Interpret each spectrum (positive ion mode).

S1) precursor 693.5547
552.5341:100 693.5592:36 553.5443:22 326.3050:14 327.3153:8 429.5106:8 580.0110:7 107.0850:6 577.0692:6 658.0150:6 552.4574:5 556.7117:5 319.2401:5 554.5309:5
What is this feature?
A weak lead: PE-Cer 35:0;O3, C37H77N2O7P, [M+H]+. (p = 0.57). Elutes at 6.2 min.
Assigned peaks: 107.0850 C8H11+; 326.3050 C20H40NO2+; 552.5341 C35H70NO3+; 693.5592 C37H78N2O7P+ precursor

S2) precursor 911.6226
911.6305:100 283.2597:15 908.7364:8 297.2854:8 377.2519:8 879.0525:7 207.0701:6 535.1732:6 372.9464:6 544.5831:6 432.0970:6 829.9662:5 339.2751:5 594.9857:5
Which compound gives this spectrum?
Best ion formula, uncertain: C45H92NaO16+. This ion alone may not settle the call. Elutes at 6.3 min.

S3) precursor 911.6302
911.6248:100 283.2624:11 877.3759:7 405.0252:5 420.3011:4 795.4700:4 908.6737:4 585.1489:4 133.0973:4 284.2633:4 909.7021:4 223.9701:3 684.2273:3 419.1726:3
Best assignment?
Best ion formula, uncertain: C45H92NaO16+. This ion alone may not settle the call. Elutes at 6.4 min.

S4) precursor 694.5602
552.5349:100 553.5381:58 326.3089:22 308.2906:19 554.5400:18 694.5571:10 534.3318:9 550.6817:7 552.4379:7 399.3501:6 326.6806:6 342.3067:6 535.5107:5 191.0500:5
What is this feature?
A weak lead: PE-Cer 35:0;O3, C37H77N2O7P, [M+H]+. The selected precursor is its M+1 isotope peak. (p = 0.56). Elutes at 6.4 min.

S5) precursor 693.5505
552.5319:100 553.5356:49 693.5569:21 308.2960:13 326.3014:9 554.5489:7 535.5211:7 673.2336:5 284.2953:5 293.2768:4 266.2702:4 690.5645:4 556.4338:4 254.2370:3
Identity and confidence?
Probably PE-Cer 35:0;O3, C37H77N2O7P, as [M+H]+. (p = 0.87). Elutes at 6.5 min.
Assigned peaks: 284.2953 C18H38NO+; 308.2960 C20H38NO+; 535.5211 C34H67N2O2+; 552.5319 C35H70NO3+; 554.5489 C35H72NO3+; 693.5569 C37H78N2O7P+ precursor

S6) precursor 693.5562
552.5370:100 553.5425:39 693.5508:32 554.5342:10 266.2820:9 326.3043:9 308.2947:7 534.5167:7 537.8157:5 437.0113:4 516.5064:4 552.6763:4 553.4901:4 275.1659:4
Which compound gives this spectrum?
Probably PE-Cer 35:0;O3, C37H77N2O7P, as [M+H]+. (p = 0.87). Elutes at 6.7 min.
Assigned peaks: 266.2820 C18H36N+; 308.2947 C20H38NO+; 326.3043 C20H40NO2+; 553.4901 C33H65N2O4+; 693.5508 C37H78N2O7P+ precursor

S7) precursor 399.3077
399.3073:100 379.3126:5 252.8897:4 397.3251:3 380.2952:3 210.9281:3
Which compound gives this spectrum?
Best ion formula, uncertain: C21H44NaO5+. This ion alone may not settle the call. Elutes at 6.8 min.

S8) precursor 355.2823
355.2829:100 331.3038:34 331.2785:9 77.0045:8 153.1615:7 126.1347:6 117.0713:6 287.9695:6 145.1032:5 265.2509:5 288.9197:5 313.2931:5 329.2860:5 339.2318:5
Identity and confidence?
Best ion formula, uncertain: C21H39O4+. A better scan would help confirm this. Elutes at 6.8 min.

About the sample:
Instrument: maXis
Study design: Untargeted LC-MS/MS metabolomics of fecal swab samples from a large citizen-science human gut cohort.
Run type: blank
Title: AmericanGut3K dataset
Tags: Fecal
